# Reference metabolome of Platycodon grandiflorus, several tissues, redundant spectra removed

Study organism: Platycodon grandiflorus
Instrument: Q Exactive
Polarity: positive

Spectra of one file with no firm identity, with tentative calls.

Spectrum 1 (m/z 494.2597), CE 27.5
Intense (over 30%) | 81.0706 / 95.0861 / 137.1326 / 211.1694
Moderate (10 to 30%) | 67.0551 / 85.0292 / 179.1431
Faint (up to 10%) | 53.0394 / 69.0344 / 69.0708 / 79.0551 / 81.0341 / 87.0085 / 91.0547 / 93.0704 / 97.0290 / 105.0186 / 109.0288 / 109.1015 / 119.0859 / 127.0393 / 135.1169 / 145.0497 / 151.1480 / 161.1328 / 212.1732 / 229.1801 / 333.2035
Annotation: Best ion formula, uncertain: C22H40NO11+. Estimated probability 0.81.
Fragment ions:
- 211.1694: C13H23O2+
- 179.1431: C12H19O+
- 161.1328: C12H17+
- 151.1480: C11H19+
- 137.1326: C10H17+
- 135.1169: C10H15+
- 127.0393: C6H7O3+
- 109.1015: C8H13+
- 109.0288: C6H5O2+
- 105.0186: C3H5O4+
- 97.0290: C5H5O2+
- 95.0861: C7H11+
- 93.0704: C7H9+
- 87.0085: C3H3O3+
- 85.0292: C4H5O2+
- 81.0706: C6H9+
- 81.0341: C5H5O+
- 69.0344: C4H5O+
- 67.0551: C5H7+

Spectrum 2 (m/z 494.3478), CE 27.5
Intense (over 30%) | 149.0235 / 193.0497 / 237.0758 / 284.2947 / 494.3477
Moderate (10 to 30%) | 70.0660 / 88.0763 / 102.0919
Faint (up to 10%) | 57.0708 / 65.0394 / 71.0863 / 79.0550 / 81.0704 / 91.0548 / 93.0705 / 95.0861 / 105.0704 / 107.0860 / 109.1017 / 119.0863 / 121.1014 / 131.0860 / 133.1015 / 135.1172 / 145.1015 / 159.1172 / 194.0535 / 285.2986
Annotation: Best ion formula, uncertain: C28H48NO6+. Estimated probability 0.65.
Fragment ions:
- 494.3477: C28H48NO6+ (precursor)
- 284.2947: C18H38NO+
- 237.0758: C12H13O5+
- 193.0497: C10H9O4+
- 149.0235: C8H5O3+
- 145.1015: C11H13+
- 135.1172: C10H15+
- 133.1015: C10H13+
- 121.1014: C9H13+
- 119.0863: C9H11+
- 109.1017: C8H13+
- 107.0860: C8H11+
- 105.0704: C8H9+
- 102.0919: C5H12NO+
- 95.0861: C7H11+
- 93.0705: C7H9+
- 88.0763: C4H10NO+
- 81.0704: C6H9+
- 71.0863: C5H11+
- 70.0660: C4H8N+
- 57.0708: C4H9+

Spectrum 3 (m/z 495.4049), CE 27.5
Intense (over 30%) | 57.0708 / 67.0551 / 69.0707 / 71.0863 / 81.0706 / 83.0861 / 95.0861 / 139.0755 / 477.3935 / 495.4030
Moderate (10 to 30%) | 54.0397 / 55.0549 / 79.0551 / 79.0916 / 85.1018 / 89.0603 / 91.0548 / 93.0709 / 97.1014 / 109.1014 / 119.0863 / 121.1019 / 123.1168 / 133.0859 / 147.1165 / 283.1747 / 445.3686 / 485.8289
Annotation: C30H55O5+; most likely C30H54O5 as [M+H]+. No structure assigned. Estimated probability 0.90.
Fragment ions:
- 495.4030: C30H55O5+ (precursor)
- 477.3935: C30H53O4+ loss of H2O
- 445.3686: C29H49O3+ loss of CH6O2
- 147.1165: C11H15+
- 139.0755: C8H11O2+
- 123.1168: C9H15+
- 121.1019: C9H13+
- 119.0863: C9H11+
- 109.1014: C8H13+
- 97.1014: C7H13+
- 95.0861: C7H11+
- 93.0709: C7H9+
- 91.0548: C7H7+
- 85.1018: C6H13+
- 83.0861: C6H11+
- 81.0706: C6H9+
- 79.0551: C6H7+
- 71.0863: C5H11+
- 69.0707: C5H9+
- 67.0551: C5H7+
- 57.0708: C4H9+
- 55.0549: C4H7+

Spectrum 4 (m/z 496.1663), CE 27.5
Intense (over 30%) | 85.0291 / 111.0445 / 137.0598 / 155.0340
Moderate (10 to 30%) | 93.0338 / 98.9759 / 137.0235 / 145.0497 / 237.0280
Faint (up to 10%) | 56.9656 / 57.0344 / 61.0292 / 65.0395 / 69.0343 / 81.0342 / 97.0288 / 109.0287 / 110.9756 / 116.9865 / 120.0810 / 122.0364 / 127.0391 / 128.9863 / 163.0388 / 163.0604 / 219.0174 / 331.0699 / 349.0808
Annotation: Best ion formula, uncertain: C19H30NO14+. Estimated probability 0.83.
Fragment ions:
- 237.0280: C10H7NO6+•
- 163.0604: C6H11O5+
- 155.0340: C7H7O4+
- 145.0497: C6H9O4+
- 137.0598: C8H9O2+
- 137.0235: C7H5O3+
- 127.0391: C6H7O3+
- 111.0445: C6H7O2+
- 109.0287: C6H5O2+
- 97.0288: C5H5O2+
- 93.0338: C6H5O+
- 85.0291: C4H5O2+
- 81.0342: C5H5O+
- 69.0343: C4H5O+
- 65.0395: C5H5+
- 61.0292: C2H5O2+

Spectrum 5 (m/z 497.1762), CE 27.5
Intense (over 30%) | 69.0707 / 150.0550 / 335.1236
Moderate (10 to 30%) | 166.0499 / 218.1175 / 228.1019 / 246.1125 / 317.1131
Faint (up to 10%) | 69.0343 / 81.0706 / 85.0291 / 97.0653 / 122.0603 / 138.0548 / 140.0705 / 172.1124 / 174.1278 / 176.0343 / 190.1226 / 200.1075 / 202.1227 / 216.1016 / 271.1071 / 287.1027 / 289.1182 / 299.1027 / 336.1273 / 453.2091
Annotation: C22H29N2O11+; most likely C22H28N2O11 as [M+H]+. No structure assigned. Estimated probability 0.70.
Fragment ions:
- 335.1236: C16H19N2O6+
- 317.1131: C16H17N2O5+
- 299.1027: C16H15N2O4+
- 289.1182: C15H17N2O4+
- 287.1027: C15H15N2O4+
- 246.1125: C14H16NO3+
- 228.1019: C14H14NO2+
- 218.1175: C13H16NO2+
- 216.1016: C13H14NO2+
- 202.1227: C13H16NO+
- 200.1075: C13H14NO+
- 190.1226: C12H16NO+
- 174.1278: C12H16N+
- 166.0499: C8H8NO3+
- 150.0550: C8H8NO2+
- 140.0705: C7H10NO2+
- 138.0548: C7H8NO2+
- 122.0603: C7H8NO+
- 97.0653: C6H9O+
- 85.0291: C4H5O2+
- 81.0706: C6H9+
- 69.0707: C5H9+
- 69.0343: C4H5O+

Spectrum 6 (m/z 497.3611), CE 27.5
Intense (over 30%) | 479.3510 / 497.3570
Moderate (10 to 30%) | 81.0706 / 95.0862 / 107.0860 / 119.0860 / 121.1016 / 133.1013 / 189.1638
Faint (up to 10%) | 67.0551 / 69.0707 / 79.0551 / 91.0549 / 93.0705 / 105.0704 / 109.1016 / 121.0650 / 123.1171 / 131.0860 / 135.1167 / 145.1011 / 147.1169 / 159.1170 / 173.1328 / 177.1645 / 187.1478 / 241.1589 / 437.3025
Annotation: Mass differences fit H2O to 479.3510. Small ions: 173.1328 C13H17+, 159.1170 C12H15+, 147.1169 C11H15+, 145.1011 C11H13+, 135.1167 C10H15+, 133.1013 C10H13+, 131.0860 C10H11+, 123.1171 C9H15+, 121.1016 C9H13+, 121.0650 C8H9O+, 119.0860 C9H11+, 109.1016 C8H13+, 107.0860 C8H11+, 105.0704 C8H9+, 95.0862 C7H11+, 93.0705 C7H9+, 91.0549 C7H7+. Commonly read as 91.0549 (benzyl or tropylium), though other structures fit. Ranked ion formulas (unconfirmed): C30H50NaO4+ (86% of fragment height).

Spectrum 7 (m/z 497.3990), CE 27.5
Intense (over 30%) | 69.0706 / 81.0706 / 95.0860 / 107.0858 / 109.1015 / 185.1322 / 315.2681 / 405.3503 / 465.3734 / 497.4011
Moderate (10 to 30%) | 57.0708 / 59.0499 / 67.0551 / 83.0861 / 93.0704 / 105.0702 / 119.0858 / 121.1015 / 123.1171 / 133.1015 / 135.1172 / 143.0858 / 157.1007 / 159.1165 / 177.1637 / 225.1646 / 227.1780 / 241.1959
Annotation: Best ion formula, uncertain: C33H53O3+. Estimated probability 0.77.
Chance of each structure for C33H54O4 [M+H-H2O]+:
- COC12CCC3(C)C(C(C)CC=CC(C)(C)O)CCC3(C)C1C(OC(C)=O)C=C1C2CCC(C)C1(C)C: 0.07
- COC1C=C2C(CCC(OC(C)=O)C2(C)C)C2(C)CCC3(C)C(C(C)CC=CC(C)(C)O)CCC3(C)C12: 0.03
- other: 0.90
Fragment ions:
- 497.4011: C33H53O3+ (precursor)
- 465.3734: C32H49O2+ loss of CH4O
- 315.2681: C22H35O+
- 241.1959: C18H25+
- 225.1646: C17H21+
- 185.1322: C14H17+
- 177.1637: C13H21+
- 159.1165: C12H15+
- 157.1007: C12H13+
- 143.0858: C11H11+
- 135.1172: C10H15+
- 133.1015: C10H13+
- 123.1171: C9H15+
- 121.1015: C9H13+
- 119.0858: C9H11+
- 109.1015: C8H13+
- 107.0858: C8H11+
- 105.0702: C8H9+
- 95.0860: C7H11+
- 93.0704: C7H9+
- 83.0861: C6H11+
- 81.0706: C6H9+
- 69.0706: C5H9+
- 67.0551: C5H7+
- 59.0499: C3H7O+
- 57.0708: C4H9+

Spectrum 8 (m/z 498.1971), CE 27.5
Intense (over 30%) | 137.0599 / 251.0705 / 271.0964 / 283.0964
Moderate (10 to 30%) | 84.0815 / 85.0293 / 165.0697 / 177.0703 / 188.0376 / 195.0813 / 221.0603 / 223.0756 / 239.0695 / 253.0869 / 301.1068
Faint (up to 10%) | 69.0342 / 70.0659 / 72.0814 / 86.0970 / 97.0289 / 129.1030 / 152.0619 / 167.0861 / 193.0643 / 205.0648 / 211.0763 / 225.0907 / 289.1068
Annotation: C23H32NO11+; most likely C23H28O11 as [M+NH4]+. No structure assigned. Estimated probability 0.99.
Fragment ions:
- 301.1068: C17H17O5+
- 271.0964: C16H15O4+
- 253.0869: C16H13O3+
- 251.0705: C16H11O3+
- 225.0907: C15H13O2+
- 223.0756: C15H11O2+
- 221.0603: C15H9O2+
- 211.0763: C14H11O2+
- 205.0648: C15H9O+
- 195.0813: C14H11O+
- 193.0643: C14H9O+
- 177.0703: C14H9+
- 167.0861: C13H11+
- 165.0697: C13H9+
- 137.0599: C8H9O2+
- 97.0289: C5H5O2+
- 85.0293: C4H5O2+
- 69.0342: C4H5O+

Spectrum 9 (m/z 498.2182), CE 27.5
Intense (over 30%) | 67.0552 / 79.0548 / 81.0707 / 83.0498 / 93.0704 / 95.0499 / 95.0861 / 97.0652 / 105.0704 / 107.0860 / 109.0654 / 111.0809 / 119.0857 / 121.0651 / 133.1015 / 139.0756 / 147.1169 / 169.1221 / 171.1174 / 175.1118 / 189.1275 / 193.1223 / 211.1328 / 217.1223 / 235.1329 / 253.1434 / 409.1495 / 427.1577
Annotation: Best ion formula, uncertain: C20H36NO13+. Estimated probability 0.69.
Fragment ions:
- 409.1495: C20H25O9+ loss of H11NO4
- 253.1434: C14H21O4+
- 235.1329: C14H19O3+
- 217.1223: C14H17O2+
- 211.1328: C12H19O3+
- 193.1223: C12H17O2+
- 189.1275: C13H17O+
- 175.1118: C12H15O+
- 171.1174: C13H15+
- 169.1221: C10H17O2+
- 147.1169: C11H15+
- 139.0756: C8H11O2+
- 133.1015: C10H13+
- 121.0651: C8H9O+
- 119.0857: C9H11+
- 111.0809: C7H11O+
- 109.0654: C7H9O+
- 107.0860: C8H11+
- 105.0704: C8H9+
- 97.0652: C6H9O+
- 95.0861: C7H11+
- 95.0499: C6H7O+
- 93.0704: C7H9+
- 83.0498: C5H7O+
- 81.0707: C6H9+
- 79.0548: C6H7+
- 67.0552: C5H7+

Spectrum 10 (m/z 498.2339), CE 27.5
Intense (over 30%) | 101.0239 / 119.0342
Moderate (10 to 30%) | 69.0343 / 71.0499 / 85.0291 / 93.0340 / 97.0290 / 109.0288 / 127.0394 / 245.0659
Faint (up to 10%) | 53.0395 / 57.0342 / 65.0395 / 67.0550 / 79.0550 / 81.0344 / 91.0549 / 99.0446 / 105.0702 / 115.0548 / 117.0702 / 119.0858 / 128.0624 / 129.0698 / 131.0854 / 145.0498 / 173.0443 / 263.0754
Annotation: Best ion formula, uncertain: C24H36NO10+. Estimated probability 0.88.
Fragment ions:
- 245.0659: C10H13O7+
- 173.0443: C7H9O5+
- 145.0498: C6H9O4+
- 131.0854: C10H11+
- 127.0394: C6H7O3+
- 119.0342: C4H7O4+
- 115.0548: C9H7+
- 109.0288: C6H5O2+
- 105.0702: C8H9+
- 101.0239: C4H5O3+
- 97.0290: C5H5O2+
- 93.0340: C6H5O+
- 91.0549: C7H7+
- 85.0291: C4H5O2+
- 81.0344: C5H5O+
- 79.0550: C6H7+
- 71.0499: C4H7O+
- 69.0343: C4H5O+
- 65.0395: C5H5+
- 57.0342: C3H5O+
- 53.0395: C4H5+

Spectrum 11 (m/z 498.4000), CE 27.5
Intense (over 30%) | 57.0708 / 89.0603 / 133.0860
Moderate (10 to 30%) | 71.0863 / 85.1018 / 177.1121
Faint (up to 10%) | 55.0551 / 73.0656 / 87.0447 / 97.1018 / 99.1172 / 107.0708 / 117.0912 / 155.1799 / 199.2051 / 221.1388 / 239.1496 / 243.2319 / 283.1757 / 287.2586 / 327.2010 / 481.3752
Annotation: Tentatively CCCCCCCCCCCOCCOCCOCCOCCOCCOCCOCCO or a related isomer (C25H52O8, [M+NH4]+). Class: Organooxygen compounds. Estimated probability 0.52.
Chance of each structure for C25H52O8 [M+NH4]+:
- CCCCCCCCCCOCC(C)OCCOCCOCCOCCOCCOCCO: 0.30
- CCCCCCCCCCCOCCOCCOCCOCCOCCOCCOCCO: 0.12
- other: 0.58
Fragment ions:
- 481.3752: C25H53O8+ loss of NH3
- 243.2319: C15H31O2+
- 177.1121: C8H17O4+
- 155.1799: C11H23+
- 133.0860: C6H13O3+
- 117.0912: C6H13O2+
- 99.1172: C7H15+
- 89.0603: C4H9O2+
- 85.1018: C6H13+
- 73.0656: C4H9O+
- 71.0863: C5H11+
- 57.0708: C4H9+

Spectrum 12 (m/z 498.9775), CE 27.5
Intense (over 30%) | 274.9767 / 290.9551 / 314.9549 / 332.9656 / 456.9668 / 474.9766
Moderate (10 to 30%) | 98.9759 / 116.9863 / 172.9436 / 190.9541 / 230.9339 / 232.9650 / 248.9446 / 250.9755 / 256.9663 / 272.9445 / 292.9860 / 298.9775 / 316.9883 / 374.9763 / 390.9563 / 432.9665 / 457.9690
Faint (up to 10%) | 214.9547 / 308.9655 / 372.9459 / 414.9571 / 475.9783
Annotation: Likely inorganic or metal-containing ion. Estimated probability 0.80.

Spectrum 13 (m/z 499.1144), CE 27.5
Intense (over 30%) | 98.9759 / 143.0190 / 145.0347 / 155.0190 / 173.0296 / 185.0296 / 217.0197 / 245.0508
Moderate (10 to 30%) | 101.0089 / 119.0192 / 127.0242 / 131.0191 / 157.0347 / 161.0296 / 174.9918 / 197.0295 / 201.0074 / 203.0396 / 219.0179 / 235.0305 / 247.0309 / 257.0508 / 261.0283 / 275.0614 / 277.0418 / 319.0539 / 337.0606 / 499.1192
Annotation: Ranked ion formulas (unconfirmed): C22H24N2NaO8S+ (90% of fragment height).

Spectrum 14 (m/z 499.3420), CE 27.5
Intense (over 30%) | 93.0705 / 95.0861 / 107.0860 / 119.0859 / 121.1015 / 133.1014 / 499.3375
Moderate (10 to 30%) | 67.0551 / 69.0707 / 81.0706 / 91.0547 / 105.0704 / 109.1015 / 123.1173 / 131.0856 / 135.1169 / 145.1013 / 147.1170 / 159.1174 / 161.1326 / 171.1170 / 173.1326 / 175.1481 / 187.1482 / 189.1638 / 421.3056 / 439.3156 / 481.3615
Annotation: Ranked ion formulas (unconfirmed): C31H47O5+ (82% of fragment height). If C31H47O5+: peaks explained: 189.1638 C14H21+, 187.1482 C14H19+, 175.1481 C13H19+, 173.1326 C13H17+, 171.1170 C13H15+, 161.1326 C12H17+, 159.1174 C12H15+, 147.1170 C11H15+, 145.1013 C11H13+, 135.1169 C10H15+, 133.1014 C10H13+, 131.0856 C10H11+, 123.1173 C9H15+, 121.1015 C9H13+, 119.0859 C9H11+, 109.1015 C8H13+, 107.0860 C8H11+, 105.0704 C8H9+, 95.0861 C7H11+, 93.0705 C7H9+, 91.0547 C7H7+, 81.0706 C6H9+, 69.0707 C5H9+, 67.0551 C5H7+.

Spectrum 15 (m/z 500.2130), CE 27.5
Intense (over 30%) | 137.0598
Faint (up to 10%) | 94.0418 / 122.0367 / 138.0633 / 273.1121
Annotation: Tentatively COc1cc(C(CO)C(O)c2ccc(OC3OC(CO)C(O)C(O)C3O)c(OC)c2)ccc1O or a related isomer (C23H30O11, [M+NH4]+). Estimated probability 0.51.
Chance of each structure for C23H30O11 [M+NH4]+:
- Hovetrichoside A, COc1cc(C(CO)C(OC2OC(CO)C(O)C(O)C2O)c2ccc(O)c(OC)c2)ccc1O: 0.12
- COc1cc(C(CO)C(O)c2ccc(OC3OC(CO)C(O)C(O)C3O)c(OC)c2)ccc1O: 0.11
- other: 0.77
Fragment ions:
- 273.1121: C16H17O4+
- 137.0598: C8H9O2+

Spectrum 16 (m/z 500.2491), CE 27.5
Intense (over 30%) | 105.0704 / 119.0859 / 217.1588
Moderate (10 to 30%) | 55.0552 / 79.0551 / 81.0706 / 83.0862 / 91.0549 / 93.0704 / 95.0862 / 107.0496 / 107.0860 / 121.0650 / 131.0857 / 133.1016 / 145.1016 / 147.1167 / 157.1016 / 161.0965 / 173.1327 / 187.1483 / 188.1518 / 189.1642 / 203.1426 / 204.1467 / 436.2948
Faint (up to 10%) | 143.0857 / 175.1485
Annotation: Best ion formula, uncertain: C24H38NO10+. Estimated probability 0.61.
Fragment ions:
- 217.1588: C15H21O+
- 203.1426: C14H19O+
- 189.1642: C14H21+
- 187.1483: C14H19+
- 175.1485: C13H19+
- 173.1327: C13H17+
- 161.0965: C11H13O+
- 157.1016: C12H13+
- 147.1167: C11H15+
- 145.1016: C11H13+
- 143.0857: C11H11+
- 133.1016: C10H13+
- 131.0857: C10H11+
- 121.0650: C8H9O+
- 119.0859: C9H11+
- 107.0860: C8H11+
- 107.0496: C7H7O+
- 105.0704: C8H9+
- 95.0862: C7H11+
- 93.0704: C7H9+
- 91.0549: C7H7+
- 83.0862: C6H11+
- 81.0706: C6H9+
- 79.0551: C6H7+
- 55.0552: C4H7+

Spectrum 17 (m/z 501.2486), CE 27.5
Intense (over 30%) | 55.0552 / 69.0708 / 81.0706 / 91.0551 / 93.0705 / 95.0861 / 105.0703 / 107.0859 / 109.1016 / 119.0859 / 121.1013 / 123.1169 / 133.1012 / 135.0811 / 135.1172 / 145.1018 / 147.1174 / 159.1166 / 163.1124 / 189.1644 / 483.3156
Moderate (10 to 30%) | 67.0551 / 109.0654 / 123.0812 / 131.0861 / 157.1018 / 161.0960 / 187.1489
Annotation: Ranked ion formulas (unconfirmed): C28H37O8+ (82% of fragment height). If C28H37O8+: main product ions: 189.1644 C14H21+, 187.1489 C14H19+, 163.1124 C11H15O+, 161.0960 C11H13O+, 159.1166 C12H15+, 157.1018 C12H13+, 147.1174 C11H15+, 145.1018 C11H13+, 135.1172 C10H15+, 135.0811 C9H11O+, 133.1012 C10H13+, 131.0861 C10H11+, 123.1169 C9H15+, 123.0812 C8H11O+, 121.1013 C9H13+, 119.0859 C9H11+, 109.1016 C8H13+, 109.0654 C7H9O+, 107.0859 C8H11+, 105.0703 C8H9+, 95.0861 C7H11+, 93.0705 C7H9+, 91.0551 C7H7+, 81.0706 C6H9+, 69.0708 C5H9+, 67.0551 C5H7+, 55.0552 C4H7+.

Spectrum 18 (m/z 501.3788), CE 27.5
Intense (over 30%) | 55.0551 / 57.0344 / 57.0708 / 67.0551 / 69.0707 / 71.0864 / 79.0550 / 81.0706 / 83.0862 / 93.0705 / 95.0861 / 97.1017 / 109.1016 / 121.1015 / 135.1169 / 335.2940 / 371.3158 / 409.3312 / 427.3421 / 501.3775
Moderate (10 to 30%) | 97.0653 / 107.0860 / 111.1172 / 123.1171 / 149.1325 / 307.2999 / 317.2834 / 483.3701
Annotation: Mass differences fit H2O to 483.3701. Small ions: 149.1325 C11H17+, 135.1169 C10H15+, 123.1171 C9H15+, 121.1015 C9H13+, 111.1172 C8H15+, 109.1016 C8H13+, 107.0860 C8H11+, 97.1017 C7H13+, 97.0653 C6H9O+, 95.0861 C7H11+, 93.0705 C7H9+, 83.0862 C6H11+, 81.0706 C6H9+.

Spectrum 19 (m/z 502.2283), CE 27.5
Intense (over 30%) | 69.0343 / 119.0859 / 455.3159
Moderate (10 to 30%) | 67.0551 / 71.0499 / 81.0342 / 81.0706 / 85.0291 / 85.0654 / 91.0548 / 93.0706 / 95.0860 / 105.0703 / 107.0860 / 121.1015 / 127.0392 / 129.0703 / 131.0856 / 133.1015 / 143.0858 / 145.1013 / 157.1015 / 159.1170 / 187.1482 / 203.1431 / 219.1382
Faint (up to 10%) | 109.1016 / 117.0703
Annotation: C23H36NO11+; most likely C23H32O11 as [M+NH4]+. No structure assigned. Estimated probability 0.98.
Fragment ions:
- 219.1382: C14H19O2+
- 203.1431: C14H19O+
- 187.1482: C14H19+
- 159.1170: C12H15+
- 157.1015: C12H13+
- 145.1013: C11H13+
- 143.0858: C11H11+
- 133.1015: C10H13+
- 131.0856: C10H11+
- 129.0703: C10H9+
- 127.0392: C6H7O3+
- 121.1015: C9H13+
- 119.0859: C9H11+
- 117.0703: C9H9+
- 109.1016: C8H13+
- 107.0860: C8H11+
- 105.0703: C8H9+
- 95.0860: C7H11+
- 93.0706: C7H9+
- 91.0548: C7H7+
- 85.0654: C5H9O+
- 85.0291: C4H5O2+
- 81.0706: C6H9+
- 81.0342: C5H5O+
- 71.0499: C4H7O+
- 69.0343: C4H5O+
- 67.0551: C5H7+
